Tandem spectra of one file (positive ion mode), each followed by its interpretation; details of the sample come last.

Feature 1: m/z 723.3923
{"msms": {"79.055": 1, "83.011": 1, "121.066": 1, "165.055": 2, "170.039": 1, "183.066": 2, "263.237": 1, "357.317": 2, "379.299": 2, "401.304": 4, "423.286": [3, "C26H40NaO3+"], "439.319": 10, "483.308": [19, "C28H44NaO5+"], "499.340": 12, "499.412": 1, "543.244": 1, "543.330": [44, "C30H48NaO7+ loss of C6H12O6"], "559.360": [7, "C31H52NaO7+ loss of C5H8O6"], "603.350": 67, "619.383": 3, "663.371": [72, "C34H56NaO11+ loss of C2H4O2"], "723.393": [100, "C36H60NaO13+ precursor"]}}
-> Ion C36H60NaO13+, likely [M+Na]+ of C36H60O13; structure open. (p = 0.83). Eluted at 7.9 min.

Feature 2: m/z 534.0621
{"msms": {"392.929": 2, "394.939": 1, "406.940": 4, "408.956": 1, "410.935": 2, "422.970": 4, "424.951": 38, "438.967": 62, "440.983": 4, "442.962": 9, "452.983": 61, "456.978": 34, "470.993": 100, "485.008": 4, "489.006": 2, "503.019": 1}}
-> Likely inorganic or metal-containing ion. (p = 0.80). Eluted at 7.4 min.

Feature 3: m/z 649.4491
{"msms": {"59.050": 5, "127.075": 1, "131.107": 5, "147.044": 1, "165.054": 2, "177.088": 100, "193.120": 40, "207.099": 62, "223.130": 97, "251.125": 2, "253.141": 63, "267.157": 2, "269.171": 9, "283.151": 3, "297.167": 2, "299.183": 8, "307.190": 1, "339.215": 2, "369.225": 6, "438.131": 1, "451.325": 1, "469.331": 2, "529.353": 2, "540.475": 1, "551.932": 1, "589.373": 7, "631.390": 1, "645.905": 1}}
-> Small ions: 59.050 C3H7O+. Eluted at 7.6 min.

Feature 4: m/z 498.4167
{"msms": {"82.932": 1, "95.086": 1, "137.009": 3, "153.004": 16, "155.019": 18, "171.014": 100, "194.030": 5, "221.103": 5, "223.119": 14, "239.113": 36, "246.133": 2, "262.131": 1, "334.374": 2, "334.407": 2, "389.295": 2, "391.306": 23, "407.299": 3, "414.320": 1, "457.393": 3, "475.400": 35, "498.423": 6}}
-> Tentative composition C29H56NO5+. A better scan would help confirm this. Some main peaks are unassigned, so the spectrum may be mixed. Eluted at 7.5 min.

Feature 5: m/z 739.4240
{"msms": {"67.055": 1, "69.046": 2, "69.071": 1, "81.071": [3, "C6H9+"], "83.086": 1, "93.070": 2, "95.086": [3, "C7H11+"], "109.102": [2, "C8H13+"], "118.050": 2, "119.086": 1, "135.117": 1, "143.107": [2, "C8H15O2+"], "157.050": [4, "C7H9O4+"], "175.060": [3, "C7H11O5+"], "176.063": 1, "263.235": 1, "291.268": 1, "319.114": 1, "355.136": 1, "439.157": 1, "477.358": [2, "C29H49O5+"], "499.339": [5, "C29H48NaO5+"], "559.361": [26, "C31H52NaO7+ loss of C6H12O6"], "598.492": 14, "619.382": 43, "679.228": 1, "679.403": [51, "C35H60NaO11+ loss of C2H4O2"], "739.425": [100, "C37H64NaO13+ precursor"]}}
-> Tentative composition C37H64NaO13+. (p = 0.51). Eluted at 7.8 min.

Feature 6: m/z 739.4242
{"msms": {"67.055": 1, "69.045": 1, "81.070": 1, "95.086": 1, "118.050": 1, "121.029": 1, "121.101": 1, "133.101": 1, "157.050": 2, "169.086": 1, "182.897": 1, "281.220": 1, "291.269": 2, "343.301": 1, "452.329": 1, "477.360": [5, "C29H49O5+"], "485.330": 1, "499.340": [12, "C29H48NaO5+"], "545.257": 1, "545.346": 2, "559.361": [39, "C31H52NaO7+ loss of C6H12O6"], "598.491": 7, "619.382": 65, "643.745": 1, "673.886": 1, "679.404": [66, "C35H60NaO11+ loss of C2H4O2"], "739.425": [100, "C37H64NaO13+ precursor"]}}
-> Tentative composition C37H64NaO13+. (p = 0.51). Eluted at 7.9 min.

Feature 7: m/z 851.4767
{"msms": {"59.946": 1, "81.071": [2, "C6H9+"], "95.086": [2, "C7H11+"], "131.085": [2, "C10H11+"], "145.101": [4, "C11H13+"], "173.097": [3, "C12H13O+"], "287.926": 2, "317.283": 2, "328.384": 2, "339.290": [4, "C21H39O3+"], "551.369": [7, "C33H52NaO5+"], "611.392": [8, "C35H56NaO7+"], "626.274": 2, "670.397": 2, "671.415": [16, "C37H60NaO9+ loss of C6H12O6"], "703.209": 2, "731.435": 24, "771.609": 2, "791.455": [46, "C41H68NaO13+ loss of C2H4O2"], "851.476": [100, "C43H72NaO15+ precursor"]}}
-> Ion C43H72NaO15+, likely [M+Na]+ of C43H72O15; structure open. (p = 0.74). Eluted at 7.6 min.

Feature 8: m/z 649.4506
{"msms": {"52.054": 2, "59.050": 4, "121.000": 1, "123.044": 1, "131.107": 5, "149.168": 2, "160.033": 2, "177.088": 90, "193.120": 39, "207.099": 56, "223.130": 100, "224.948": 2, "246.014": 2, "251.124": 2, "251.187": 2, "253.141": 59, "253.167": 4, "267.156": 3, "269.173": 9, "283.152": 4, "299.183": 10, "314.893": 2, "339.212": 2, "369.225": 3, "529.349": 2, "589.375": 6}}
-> Unknown. Eluted at 7.5 min.

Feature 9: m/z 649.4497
{"msms": {"59.050": [4, "C3H7O+"], "131.107": [5, "C7H15O2+"], "177.088": 96, "179.104": 1, "193.120": 36, "207.099": 58, "223.130": 100, "239.162": 1, "251.125": 3, "253.141": 59, "267.157": 2, "269.172": [7, "C13H26NaO4+"], "283.151": 5, "293.172": 2, "297.168": 2, "299.183": [7, "C14H28NaO5+"], "337.199": 1, "339.214": 2, "369.224": 5, "499.326": 1, "589.376": 2}}
-> Tentative composition C32H66NaO11+. Another ion of the same compound would help confirm this. (p = 0.57). Eluted at 7.5 min.

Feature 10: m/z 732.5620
{"msms": {"245.226": 4, "262.253": [14, "C18H32N+"], "263.237": [4, "C18H31O+"], "272.259": [5, "C16H34NO2+"], "280.264": [19, "C18H34NO+"], "298.274": [9, "C18H36NO2+"], "314.269": 3, "516.478": 4, "534.488": [19, "C34H64NO3+ loss of C6H14O7"], "552.499": [100, "C34H66NO4+ loss of C6H12O6"], "570.510": [42, "C34H68NO5+ loss of C6H10O5"], "671.415": 5, "672.417": 100}}
-> Ion formula C40H78NO10+; adduct and structure open. (p = 1.00). Eluted at 7.9 min.

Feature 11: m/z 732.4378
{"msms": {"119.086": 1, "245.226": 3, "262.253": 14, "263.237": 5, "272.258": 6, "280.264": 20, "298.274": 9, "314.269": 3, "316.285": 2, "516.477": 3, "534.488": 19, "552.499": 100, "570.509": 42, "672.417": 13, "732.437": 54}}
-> Mass differences fit C2H4O2 to 672.417. Tentative formulas, best first: C37H68NO9P2+ (100% of fragment height). Eluted at 7.8 min.

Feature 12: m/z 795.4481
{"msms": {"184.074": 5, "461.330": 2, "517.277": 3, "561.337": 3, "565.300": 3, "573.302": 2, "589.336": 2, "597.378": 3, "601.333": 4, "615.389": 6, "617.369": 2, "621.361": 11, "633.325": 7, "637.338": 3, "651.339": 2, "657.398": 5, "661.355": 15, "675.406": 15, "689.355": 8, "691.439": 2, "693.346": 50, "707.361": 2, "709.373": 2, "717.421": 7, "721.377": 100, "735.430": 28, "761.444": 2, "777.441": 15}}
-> Mass differences fit H2O to 777.441, C2H4O2 to 735.430. Eluted at 7.8 min.

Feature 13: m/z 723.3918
{"msms": {"83.011": 1, "165.055": 2, "183.065": 1, "184.074": 2, "263.237": 1, "357.316": 1, "379.299": 1, "401.305": 4, "423.286": [4, "C26H40NaO3+"], "439.319": [11, "C27H44NaO3+"], "461.327": 1, "483.309": [17, "C28H44NaO5+"], "499.340": 12, "543.330": [46, "C30H48NaO7+ loss of C6H12O6"], "559.360": [7, "C31H52NaO7+ loss of C5H8O6"], "603.350": 67, "619.385": 3, "663.372": [69, "C34H56NaO11+ loss of C2H4O2"], "723.393": [100, "C36H60NaO13+ precursor"]}}
-> Ion C36H60NaO13+, likely [M+Na]+ of C36H60O13; structure open. (p = 0.83). Eluted at 7.9 min.

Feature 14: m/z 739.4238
{"msms": {"67.055": [2, "C5H7+"], "69.046": 3, "69.071": 2, "79.055": [2, "C6H7+"], "81.071": [3, "C6H9+"], "93.071": [2, "C7H9+"], "95.086": [3, "C7H11+"], "107.086": [2, "C8H11+"], "108.090": 1, "109.101": 2, "118.050": 3, "119.086": 2, "121.101": [2, "C9H13+"], "123.117": 1, "157.049": [3, "C7H9O4+"], "175.061": [2, "C7H11O5+"], "295.117": 1, "355.136": [3, "C15H24NaO8+"], "357.113": 1, "439.164": 2, "499.183": 2, "499.342": [3, "C29H48NaO5+"], "559.362": [17, "C31H52NaO7+ loss of C6H12O6"], "598.491": 22, "619.382": 37, "679.287": 2, "679.403": [40, "C35H60NaO11+ loss of C2H4O2"], "739.425": [100, "C37H64NaO13+ precursor"]}}
-> Tentative composition C37H64NaO13+. (p = 0.51). Eluted at 7.8 min.

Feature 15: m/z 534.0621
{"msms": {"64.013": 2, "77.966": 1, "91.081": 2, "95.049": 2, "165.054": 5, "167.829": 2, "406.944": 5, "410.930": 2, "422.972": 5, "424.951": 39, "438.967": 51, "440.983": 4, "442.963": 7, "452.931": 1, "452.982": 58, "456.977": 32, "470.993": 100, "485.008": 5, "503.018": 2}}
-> Likely inorganic or metal-containing ion. (p = 0.80). Eluted at 7.5 min.

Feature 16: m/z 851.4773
{"msms": {"70.104": 1, "82.914": 2, "131.086": [3, "C10H11+"], "145.102": [3, "C11H13+"], "169.949": 2, "173.096": [2, "C12H13O+"], "317.284": [3, "C22H37O+"], "339.288": 5, "373.026": 2, "533.513": 2, "551.368": 7, "611.393": [12, "C35H56NaO7+"], "662.785": 2, "671.414": [15, "C37H60NaO9+ loss of C6H12O6"], "731.435": 23, "791.456": [36, "C41H68NaO13+ loss of C2H4O2"], "851.475": [100, "C43H72NaO15+ precursor"]}}
-> Ion C43H72NaO15+, likely [M+Na]+ of C43H72O15; structure open. (p = 0.74). Eluted at 7.6 min.

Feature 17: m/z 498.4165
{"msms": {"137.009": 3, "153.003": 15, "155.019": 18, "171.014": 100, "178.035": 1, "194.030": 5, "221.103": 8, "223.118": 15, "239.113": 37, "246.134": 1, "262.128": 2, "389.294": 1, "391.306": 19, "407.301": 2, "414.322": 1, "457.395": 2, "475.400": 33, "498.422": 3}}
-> Tentative composition C29H56NO5+. A better scan would help confirm this. Some main peaks are unassigned, so the spectrum may be mixed. Eluted at 7.5 min.

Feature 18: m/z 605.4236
{"msms": {"59.050": 2, "131.107": 3, "177.088": 100, "193.120": 26, "207.099": 51, "223.130": 59, "251.125": 2, "253.141": 38, "265.178": 2, "267.156": 1, "269.172": 4, "283.152": 4, "295.188": 18, "297.168": 1, "299.184": 3, "325.199": 10, "341.230": 2, "369.225": 3, "371.241": [7, "C18H36NaO6+"], "411.269": 2, "545.346": 2}}
-> Likely Polidocanol, CCCCCCCCCCCCOCCOCCOCCOCCOCCOCCOCCOCCOCCO or a close isomer (C30H62O10, [M+Na]+). Likely class: Organooxygen compounds. Another ion of the same compound would help confirm this. (p = 0.71). Eluted at 7.7 min.

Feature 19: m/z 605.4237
{"msms": {"131.107": 3, "177.088": 100, "193.120": 26, "207.099": 65, "223.130": 79, "251.125": 2, "253.141": 62, "265.177": 3, "267.156": 1, "269.172": [7, "C13H26NaO4+"], "283.151": 8, "295.188": 21, "297.166": 2, "299.183": [9, "C14H28NaO5+"], "325.198": 16, "339.214": 1, "341.231": 3, "343.209": 2, "369.224": 5, "371.240": [19, "C18H36NaO6+"], "411.272": 3, "433.276": 2, "545.255": 3, "545.346": 3}}
-> Tentatively Polidocanol, CCCCCCCCCCCCOCCOCCOCCOCCOCCOCCOCCOCCOCCO or a related isomer (C30H62O10, [M+Na]+). Another ion of the same compound would help confirm this. (p = 0.65). Eluted at 7.7 min.

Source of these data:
Organism: Betula populifolia
Acquired on: Orbitrap Fusion
Sample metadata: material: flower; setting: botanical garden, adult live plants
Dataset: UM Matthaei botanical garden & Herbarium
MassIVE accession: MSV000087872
